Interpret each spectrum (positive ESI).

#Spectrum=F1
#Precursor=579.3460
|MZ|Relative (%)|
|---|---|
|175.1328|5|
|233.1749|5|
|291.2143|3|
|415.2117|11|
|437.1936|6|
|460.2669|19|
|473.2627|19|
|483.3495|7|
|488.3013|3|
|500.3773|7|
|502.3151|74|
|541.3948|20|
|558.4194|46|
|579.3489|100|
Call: Ion formula probably C27H56KO10+. This ion alone may not settle the call. Retention 35 s.

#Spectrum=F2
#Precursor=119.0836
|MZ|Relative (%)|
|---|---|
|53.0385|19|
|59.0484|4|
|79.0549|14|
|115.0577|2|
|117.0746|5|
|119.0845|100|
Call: Fragments with one fitting formula: 53.0385 C4H5+. No formula scored well. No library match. Retention 36 s.

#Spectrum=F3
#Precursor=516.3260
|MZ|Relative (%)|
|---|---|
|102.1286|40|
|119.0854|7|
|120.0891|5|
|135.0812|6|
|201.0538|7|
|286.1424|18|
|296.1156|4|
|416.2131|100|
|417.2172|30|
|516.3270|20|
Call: Fragments with one fitting formula: 135.0812 C9H11O+, 119.0854 C9H11+, 102.1286 C6H16N+. No formula scored well. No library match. Retention 37 s.

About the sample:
This injection: run type: pooled QC
Title: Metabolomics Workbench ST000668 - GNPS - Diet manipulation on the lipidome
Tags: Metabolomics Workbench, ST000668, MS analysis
